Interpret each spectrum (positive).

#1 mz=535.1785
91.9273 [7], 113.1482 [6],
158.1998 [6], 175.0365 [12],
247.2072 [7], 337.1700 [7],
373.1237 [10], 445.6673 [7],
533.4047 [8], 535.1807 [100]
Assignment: Ion formula probably C24H32NaO12+. A better scan would help confirm this. Observed at 38 s.

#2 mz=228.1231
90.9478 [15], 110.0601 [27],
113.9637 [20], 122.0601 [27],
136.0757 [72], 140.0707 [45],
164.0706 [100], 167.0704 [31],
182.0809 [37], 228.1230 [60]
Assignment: Ion C11H18NO4+, likely [M+H]+ of C11H17NO4; structure open. Confidence 0.74. Observed at 39 s.
Annotated peaks: 110.0601: C6H8NO+ (C5H10O3 lost); 122.0601: C7H8NO+ (C4H10O3 lost); 136.0757: C8H10NO+ (C3H8O3 lost); 140.0707: C7H10NO2+ (C4H8O2 lost); 164.0706: C9H10NO2+ (C2H8O2 lost); 167.0704: C9H11O3+ (C2H7NO lost); 182.0809: C9H12NO3+ (C2H6O lost); 228.1230: C11H18NO4+ precursor

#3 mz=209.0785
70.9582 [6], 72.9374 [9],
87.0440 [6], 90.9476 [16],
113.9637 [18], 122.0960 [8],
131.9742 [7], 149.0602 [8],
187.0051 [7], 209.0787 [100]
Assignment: Ion formula C9H14NaO4+; adduct and structure open. Another ion of the same compound would help confirm this. Observed at 41 s.

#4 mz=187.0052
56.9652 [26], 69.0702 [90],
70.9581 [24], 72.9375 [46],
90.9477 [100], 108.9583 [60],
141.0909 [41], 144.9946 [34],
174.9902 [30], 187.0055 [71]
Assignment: Reads as iron adduct ion (FeC6H11O3+). Confidence 0.90. Observed at 42 s.

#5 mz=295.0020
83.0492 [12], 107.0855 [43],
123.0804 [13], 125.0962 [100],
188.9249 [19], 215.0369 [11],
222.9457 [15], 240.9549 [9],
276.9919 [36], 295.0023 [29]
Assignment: Neutral losses: H2O to 276.9919, HPO3 to 215.0369. Fragments with one fitting formula: 83.0492 C5H7O+. No formula scored well. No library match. Observed at 51 s.

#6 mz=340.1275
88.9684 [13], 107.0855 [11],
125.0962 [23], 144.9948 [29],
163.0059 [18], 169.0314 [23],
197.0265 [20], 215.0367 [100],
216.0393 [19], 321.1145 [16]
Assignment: Fragments with one fitting formula: 125.0962 C8H13O+, 107.0855 C8H11+. No formula scored well. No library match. Observed at 55 s.

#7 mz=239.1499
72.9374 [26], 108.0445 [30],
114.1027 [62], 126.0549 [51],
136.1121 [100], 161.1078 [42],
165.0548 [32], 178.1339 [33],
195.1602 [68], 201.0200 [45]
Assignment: Neutral losses: CO2 to 195.1602. Fragments with one fitting formula: 161.1078 C10H13N2+, 136.1121 C9H14N+, 108.0445 C6H6NO+. Ranked ion formulas (unconfirmed): C11H19N4O2+ (score 0.21, explains 59%). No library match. Observed at 78 s.

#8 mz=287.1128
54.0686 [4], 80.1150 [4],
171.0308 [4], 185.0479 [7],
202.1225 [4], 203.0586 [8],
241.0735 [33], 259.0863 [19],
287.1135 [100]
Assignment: Ion formula probably C14H15N4O3+. Observed at 78 s.

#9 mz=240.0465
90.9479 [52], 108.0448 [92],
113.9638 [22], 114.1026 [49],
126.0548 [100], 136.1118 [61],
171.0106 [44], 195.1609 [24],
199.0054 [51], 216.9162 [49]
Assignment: Fragments with one fitting formula: 108.0448 C6H6NO+. No formula scored well. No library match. Observed at 80 s.

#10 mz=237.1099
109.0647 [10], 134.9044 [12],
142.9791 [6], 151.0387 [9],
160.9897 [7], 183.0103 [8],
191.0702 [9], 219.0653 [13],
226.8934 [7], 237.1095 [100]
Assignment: Ion formula probably C11H18NaO4+. Another ion of the same compound would help confirm this. Observed at 82 s.

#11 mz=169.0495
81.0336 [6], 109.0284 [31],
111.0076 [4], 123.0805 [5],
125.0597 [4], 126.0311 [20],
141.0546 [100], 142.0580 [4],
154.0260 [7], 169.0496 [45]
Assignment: Ion C8H9O4+, likely [M+H]+ of C8H8O4; structure open. Confidence 0.84. Observed at 86 s.
Annotated peaks: 81.0336: C5H5O+ (C3H4O3 lost); 109.0284: C6H5O2+ (C2H4O2 lost); 126.0311: C6H6O3+•; 141.0546: C7H9O3+ (CO lost); 169.0496: C8H9O4+ precursor
Candidates for C8H8O4 [M+H]+, with the chance of each: 0.30 2,6-Dimethoxyquinone, COC1=CC(=O)C=C(OC)C1=O; 0.17 2,5-Dimethoxy-1,4-benzoquinone, COC1=CC(=O)C(OC)=CC1=O; 0.09 4,5-dimethoxycyclohexa-3,5-diene-1,2-dione, COC1=CC(=O)C(=O)C=C1OC; 0.05 3,5-dimethoxycyclohexa-3,5-diene-1,2-dione, COC1=CC(=O)C(=O)C(OC)=C1; 0.39 other

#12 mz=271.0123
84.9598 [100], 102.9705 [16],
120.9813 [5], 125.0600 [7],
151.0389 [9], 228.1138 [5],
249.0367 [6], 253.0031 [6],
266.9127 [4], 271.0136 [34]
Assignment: Reads as inorganic or metal-containing ion. Confidence 0.80. Observed at 104 s.

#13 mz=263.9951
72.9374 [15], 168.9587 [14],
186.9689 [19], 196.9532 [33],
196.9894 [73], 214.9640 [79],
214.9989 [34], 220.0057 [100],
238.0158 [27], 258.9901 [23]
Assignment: Reads as iron adduct ion (FeC10H10NO4+). Confidence 0.88. Observed at 111 s.

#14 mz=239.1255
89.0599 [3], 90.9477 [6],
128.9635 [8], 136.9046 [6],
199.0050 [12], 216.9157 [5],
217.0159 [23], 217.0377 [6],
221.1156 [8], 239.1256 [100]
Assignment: Ion formula probably C11H20NaO4+. A better scan would help confirm this. Observed at 113 s.

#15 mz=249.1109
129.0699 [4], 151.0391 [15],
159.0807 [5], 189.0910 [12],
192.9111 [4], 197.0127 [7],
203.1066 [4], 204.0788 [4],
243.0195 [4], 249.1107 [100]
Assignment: Ion formula probably C14H17O4+. A better scan would help confirm this. Confidence 0.90. Observed at 114 s.
Annotated peaks: 129.0699: C10H9+ (C4H8O4 lost); 151.0391: C8H7O3+ (C6H10O lost); 159.0807: C11H11O+ (C3H6O3 lost); 189.0910: C12H13O2+ (C2H4O2 lost); 203.1066: C13H15O2+ (CH2O2 lost); 204.0788: C12H12O3+•; 249.1107: C14H17O4+ precursor

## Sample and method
Acquired on: Q Exactive
Study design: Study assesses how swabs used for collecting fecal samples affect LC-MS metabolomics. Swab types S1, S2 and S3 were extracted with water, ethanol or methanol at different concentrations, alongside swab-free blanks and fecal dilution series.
Run type: blank
Method: C18 RP-UHPLC Q Exactive positive
Project: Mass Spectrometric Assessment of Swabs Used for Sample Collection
